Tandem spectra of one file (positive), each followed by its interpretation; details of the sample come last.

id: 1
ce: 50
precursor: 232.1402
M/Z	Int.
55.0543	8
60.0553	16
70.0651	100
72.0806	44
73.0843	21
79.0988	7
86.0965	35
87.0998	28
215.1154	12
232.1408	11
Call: [M+H]+ of C8H17N5O3; a weak lead is Arginylglycine, N=C(N)NCCCC(N)C(=O)NCC(=O)O or something close to it. This scan alone may not settle the call. The spectrum may be mixed. Retention 917 s.
Possible structures for C8H17N5O3 [M+H]+ (probability): Arginylglycine, N=C(N)NCCCC(N)C(=O)NCC(=O)O (0.58) | other (0.42)
Peak assignments: 55.0543 = C4H7+ | 70.0651 = C4H8N+ | 72.0806 = C4H10N+ | 86.0965 = C5H12N+ | 232.1408 = C8H18N5O3+ precursor

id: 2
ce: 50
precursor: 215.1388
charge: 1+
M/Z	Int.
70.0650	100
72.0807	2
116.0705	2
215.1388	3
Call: Likely H-Pro-Val-OH, CC(C)C(NC(=O)C1CCCN1)C(=O)O or a close isomer (C10H18N2O3, [M+H]+). Retention 917 s.
Possible structures for C10H18N2O3 [M+H]+ (probability): H-Pro-Val-OH, CC(C)C(NC(=O)C1CCCN1)C(=O)O (0.78) | other (0.22)
Peak assignments: 70.0650 = C4H8N+ | 215.1388 = C10H19N2O3+ precursor

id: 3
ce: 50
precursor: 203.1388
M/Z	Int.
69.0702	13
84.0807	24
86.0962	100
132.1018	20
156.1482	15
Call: Likely formula C9H18N2O3 ([M+H]+, ion C9H19N2O3+). Retention 917 s.
Possible structures for C9H18N2O3 [M+H]+ (probability): Ala-Ile, CCC(C)C(NC(=O)C(C)N)C(=O)O (0.30) | Ala-Leu, CC(C)CC(NC(=O)C(C)N)C(=O)O (0.04) | Leu-ala, CC(C)CC(N)C(=O)NC(C)C(=O)O (0.04) | other (0.62)
Peak assignments: 69.0702 = C5H9+ | 84.0807 = C5H10N+ | 86.0962 = C5H12N+ | 132.1018 = C6H14NO2+ (loss of C3H5NO)

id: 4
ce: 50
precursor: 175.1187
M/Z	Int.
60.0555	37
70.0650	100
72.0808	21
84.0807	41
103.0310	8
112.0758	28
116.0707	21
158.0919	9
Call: [M+H]+ of C6H14N4O2, probably Arginine, NC(N)=NCCCC(N)C(=O)O. Class: Carboxylic acids and derivatives. Retention 917 s.
Possible structures for C6H14N4O2 [M+H]+ (probability): Arginine, NC(N)=NCCCC(N)C(=O)O (0.80) | other (0.20)
Peak assignments: 70.0650 = C4H8N+ | 72.0808 = C4H10N+ | 84.0807 = C5H10N+ (loss of CH5N3O2) | 116.0707 = C5H10NO2+ (loss of CH5N3) | 158.0919 = C6H12N3O2+ (loss of NH3)

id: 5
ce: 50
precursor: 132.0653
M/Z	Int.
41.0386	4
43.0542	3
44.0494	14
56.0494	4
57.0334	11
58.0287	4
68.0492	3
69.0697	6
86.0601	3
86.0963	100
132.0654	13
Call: The ion is C5H10NO3+. Some main peaks are unassigned, so the spectrum may be mixed. The spectrum may be mixed. Retention 918 s.

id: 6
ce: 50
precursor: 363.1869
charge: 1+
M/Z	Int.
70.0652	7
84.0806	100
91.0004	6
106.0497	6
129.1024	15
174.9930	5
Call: Best ion formula, uncertain: C14H27N4O7+. Retention 918 s.
Possible structures for C14H26N4O7 [M+H]+ (probability): Lys-Ser-Glu, NCCCCC(N)C(=O)NC(CO)C(=O)NC(CCC(=O)O)C(=O)O (0.11) | Lys-Asp-Thr, CC(O)C(NC(=O)C(CC(=O)O)NC(=O)C(N)CCCCN)C(=O)O (0.06) | Ser-Glu-Lys, NCCCCC(NC(=O)C(CCC(=O)O)NC(=O)C(N)CO)C(=O)O (0.04) | Glu-Lys-Ser, NCCCCC(NC(=O)C(N)CCC(=O)O)C(=O)NC(CO)C(=O)O (0.04) | other (0.75)
Peak assignments: 70.0652 = C4H8N+ | 84.0806 = C5H10N+ | 106.0497 = C3H8NO3+ | 129.1024 = C6H13N2O+

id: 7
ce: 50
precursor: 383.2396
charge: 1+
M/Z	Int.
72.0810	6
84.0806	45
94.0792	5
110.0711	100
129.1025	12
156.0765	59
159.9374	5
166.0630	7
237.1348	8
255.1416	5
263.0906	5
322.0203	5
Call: [M+H]+ of C17H30N6O4; a weak lead is CC(C)C(NC(=O)C(N)CCCCN)C(=O)NC(Cc1cnc[nH]1)C(=O)O or something close to it. Retention 918 s.
Possible structures for C17H30N6O4 [M+H]+ (probability): CC(C)C(NC(=O)C(N)CCCCN)C(=O)NC(Cc1cnc[nH]1)C(=O)O (0.61) | other (0.39)
Peak assignments: 72.0810 = C4H10N+ | 84.0806 = C5H10N+ | 110.0711 = C5H8N3+ | 129.1025 = C6H13N2O+ | 156.0765 = C6H10N3O2+ | 237.1348 = C11H17N4O2+

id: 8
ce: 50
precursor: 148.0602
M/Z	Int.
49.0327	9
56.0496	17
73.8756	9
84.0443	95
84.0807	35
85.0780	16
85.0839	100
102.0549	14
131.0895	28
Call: The ion is C5H10NO4+. May be an in-source fragment. The spectrum may be mixed. Retention 918 s.

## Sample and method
Organism: Escherichia coli
MS platform: Thermo Orbitrap Exploris 240
Treatment: untreated growth control
Strain: clinical isolate
Material: culture supernatant
Time: 0 h
Title: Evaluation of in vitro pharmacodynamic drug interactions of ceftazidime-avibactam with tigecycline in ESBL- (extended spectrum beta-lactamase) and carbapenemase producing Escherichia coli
